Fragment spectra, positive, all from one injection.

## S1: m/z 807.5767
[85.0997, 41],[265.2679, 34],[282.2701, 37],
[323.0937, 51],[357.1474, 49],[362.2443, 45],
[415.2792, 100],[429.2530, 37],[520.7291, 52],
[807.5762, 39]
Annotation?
The ion is C48H80NaO8+. Another ion of the same compound would help confirm this. It comes off at 26.6 min.

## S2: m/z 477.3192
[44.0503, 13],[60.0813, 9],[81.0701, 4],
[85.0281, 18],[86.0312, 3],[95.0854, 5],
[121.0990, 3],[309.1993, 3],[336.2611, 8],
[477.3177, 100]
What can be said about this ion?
Low-mass fragments fit 95.0854 C7H11+, 85.0281 C4H5O2+, 81.0701 C6H9+, 60.0813 C3H10N+, 44.0503 C2H6N+. Commonly read as 85.0281 (the acylcarnitine marker), though other structures fit. It comes off at 26.8 min.

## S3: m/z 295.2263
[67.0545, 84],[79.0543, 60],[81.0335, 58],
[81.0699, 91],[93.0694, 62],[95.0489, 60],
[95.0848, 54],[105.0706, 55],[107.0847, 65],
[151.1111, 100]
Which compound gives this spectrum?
A weak lead: FA 18:3;O, C18H30O3, [M+H]+. It comes off at 26.2 min.
Peak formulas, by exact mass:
m/z 151.1111 C10H15O+
m/z 107.0847 C8H11+
m/z 105.0706 C8H9+
m/z 95.0848 C7H11+
m/z 95.0489 C6H7O+
m/z 93.0694 C7H9+
m/z 81.0699 C6H9+
m/z 81.0335 C5H5O+
m/z 79.0543 C6H7+
m/z 67.0545 C5H7+

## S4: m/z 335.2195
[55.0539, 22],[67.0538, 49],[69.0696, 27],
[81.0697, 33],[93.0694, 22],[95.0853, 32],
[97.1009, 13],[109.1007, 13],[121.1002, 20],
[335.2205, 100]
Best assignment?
Ion C18H32NaO4+, likely [M+Na]+ of C18H32O4; structure open. It comes off at 26.3 min.
Peak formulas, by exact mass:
m/z 335.2205 precursor
m/z 121.1002 C9H13+
m/z 109.1007 C8H13+
m/z 97.1009 C7H13+
m/z 95.0853 C7H11+
m/z 93.0694 C7H9+
m/z 81.0697 C6H9+
m/z 69.0696 C5H9+
m/z 67.0538 C5H7+
m/z 55.0539 C4H7+

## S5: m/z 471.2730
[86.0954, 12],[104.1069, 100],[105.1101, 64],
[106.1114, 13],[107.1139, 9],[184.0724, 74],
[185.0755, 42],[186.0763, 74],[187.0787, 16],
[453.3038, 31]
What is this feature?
Low-mass fragments fit 104.1069 C5H14NO+, 86.0954 C5H12N+. Commonly read as 104.1069 (choline), though other structures fit. It comes off at 26.4 min.

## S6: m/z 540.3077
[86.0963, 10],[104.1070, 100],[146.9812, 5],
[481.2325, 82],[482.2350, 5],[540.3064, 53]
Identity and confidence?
Ion C26H48NNaO7P+, likely [M+Na]+ of C26H48NO7P; structure open. It comes off at 26.7 min.
Peak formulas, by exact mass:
m/z 540.3064 precursor
m/z 481.2325 C23H39NaO7P+ (loss of C3H9N)
m/z 146.9812 C2H5NaO4P+
m/z 104.1070 C5H14NO+
m/z 86.0963 C5H12N+

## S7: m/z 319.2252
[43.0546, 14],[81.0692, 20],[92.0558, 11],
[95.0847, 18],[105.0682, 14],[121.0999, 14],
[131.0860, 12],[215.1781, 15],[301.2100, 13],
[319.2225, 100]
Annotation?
Low-mass fragments fit 131.0860 C10H11+, 95.0847 C7H11+, 81.0692 C6H9+, 43.0546 C3H7+. It comes off at 25.9 min.

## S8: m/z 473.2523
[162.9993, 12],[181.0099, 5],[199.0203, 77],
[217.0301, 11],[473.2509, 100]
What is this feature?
[M+Na]+ of C25H38O7; a weak lead is CC12C=CCC1C1CCC3CC(OC4OC(C(=O)O)C(O)C(O)C4O)CCC3(C)C1CC2 or something close to it. It comes off at 26.7 min.
Peak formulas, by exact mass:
m/z 473.2509 precursor
m/z 217.0301 C6H10NaO7+
m/z 199.0203 C6H8NaO6+
m/z 181.0099 C6H6NaO5+
m/z 162.9993 C6H4NaO4+
Possible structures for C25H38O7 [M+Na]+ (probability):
CC12C=CCC1C1CCC3CC(OC4OC(C(=O)O)C(O)C(O)C4O)CCC3(C)C1CC2 (50%)
other (50%)

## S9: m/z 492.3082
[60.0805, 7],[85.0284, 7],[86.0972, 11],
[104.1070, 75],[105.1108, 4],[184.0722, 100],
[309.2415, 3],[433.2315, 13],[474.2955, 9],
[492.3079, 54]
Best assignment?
A weak lead: LPC 16:2, C24H46NO7P, [M+H]+. It comes off at 26.0 min.
Peak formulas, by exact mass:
m/z 492.3079 precursor
m/z 474.2955 C24H45NO6P+ (loss of H2O)
m/z 433.2315 C21H38O7P+ (loss of C3H9N)
m/z 184.0722 C5H15NO4P+
m/z 104.1070 C5H14NO+
m/z 86.0972 C5H12N+
m/z 85.0284 C4H5O2+
m/z 60.0805 C3H10N+

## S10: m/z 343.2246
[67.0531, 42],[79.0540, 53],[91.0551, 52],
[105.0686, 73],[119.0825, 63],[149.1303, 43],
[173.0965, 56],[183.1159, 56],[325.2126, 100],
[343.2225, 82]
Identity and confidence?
Ion formula probably C20H32NaO3+. It comes off at 26.7 min.
Peak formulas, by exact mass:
m/z 343.2225 precursor
m/z 325.2126 C20H30NaO2+ (loss of H2O)
m/z 183.1159 C14H15+
m/z 173.0965 C12H13O+
m/z 105.0686 C8H9+
m/z 79.0540 C6H7+
m/z 67.0531 C5H7+

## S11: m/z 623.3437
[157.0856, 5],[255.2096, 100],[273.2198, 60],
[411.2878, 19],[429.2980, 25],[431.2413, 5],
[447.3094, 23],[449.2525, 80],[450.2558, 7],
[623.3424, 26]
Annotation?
Ion C33H51O11+, likely [M+H]+ of C33H50O11; structure open. It comes off at 26.1 min.
Peak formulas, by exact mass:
m/z 623.3424 precursor
m/z 449.2525 C25H37O7+
m/z 447.3094 C27H43O5+
m/z 431.2413 C25H35O6+
m/z 429.2980 C27H41O4+
m/z 411.2878 C27H39O3+
m/z 273.2198 C19H29O+
m/z 255.2096 C19H27+
m/z 157.0856 C8H13O3+
Possible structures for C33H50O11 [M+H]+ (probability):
CC1C2C(CC3C4CCC5CC(OC6OC(C(=O)O)C(O)C(O)C6O)CCC5(C)C4CCC32C)OC12CCC(C(=O)O)CO2 (in silico) (12%)
other (88%)

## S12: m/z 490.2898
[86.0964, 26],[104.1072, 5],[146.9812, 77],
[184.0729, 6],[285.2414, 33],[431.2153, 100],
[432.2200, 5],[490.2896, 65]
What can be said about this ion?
A weak lead: LPC 14:0, C22H46NO7P, [M+Na]+. It comes off at 26.0 min.
Peak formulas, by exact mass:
m/z 490.2896 precursor
m/z 431.2153 C19H37NaO7P+ (loss of C3H9N)
m/z 285.2414 C17H33O3+
m/z 146.9812 C2H5NaO4P+
m/z 104.1072 C5H14NO+
m/z 86.0964 C5H12N+

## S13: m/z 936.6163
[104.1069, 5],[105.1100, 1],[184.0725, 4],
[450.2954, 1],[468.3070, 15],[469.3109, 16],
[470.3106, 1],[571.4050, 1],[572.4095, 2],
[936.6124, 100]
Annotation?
The ion is C44H93N2O14P2+. The selected precursor is its M+1 isotope peak. It comes off at 26.4 min.

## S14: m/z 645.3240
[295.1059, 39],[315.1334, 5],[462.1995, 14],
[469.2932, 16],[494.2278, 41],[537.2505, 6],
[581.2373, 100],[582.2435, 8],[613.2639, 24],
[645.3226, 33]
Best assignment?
The ion is C33H50NaO11+. This scan alone may not settle the call. Much of the strong signal is not assigned to this ion. It comes off at 26.1 min.

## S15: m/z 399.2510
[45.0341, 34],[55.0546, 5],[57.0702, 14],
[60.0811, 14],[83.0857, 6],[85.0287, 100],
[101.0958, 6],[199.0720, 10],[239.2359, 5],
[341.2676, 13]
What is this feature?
Likely Tri(butoxyethyl)phosphate, CCCCOCCOP(=O)(OCCOCCCC)OCCOCCCC (C18H39O7P, [M+H]+). Class: Organic phosphoric acids and derivatives. It comes off at 26.0 min.
Peak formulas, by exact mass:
m/z 239.2359 C16H31O+
m/z 199.0720 C6H16O5P+
m/z 101.0958 C6H13O+ (piece *CCOCCCC)
m/z 85.0287 C4H5O2+
m/z 83.0857 C6H11+
m/z 57.0702 C4H9+ (piece *CCCC)
m/z 55.0546 C4H7+
m/z 45.0341 C2H5O+
Possible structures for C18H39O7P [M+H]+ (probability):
Tri(butoxyethyl)phosphate, CCCCOCCOP(=O)(OCCOCCCC)OCCOCCCC (89%)
other (11%)

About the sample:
Sample origin: Homo sapiens
MS platform: 6545 Q-TOF LC/MS
Study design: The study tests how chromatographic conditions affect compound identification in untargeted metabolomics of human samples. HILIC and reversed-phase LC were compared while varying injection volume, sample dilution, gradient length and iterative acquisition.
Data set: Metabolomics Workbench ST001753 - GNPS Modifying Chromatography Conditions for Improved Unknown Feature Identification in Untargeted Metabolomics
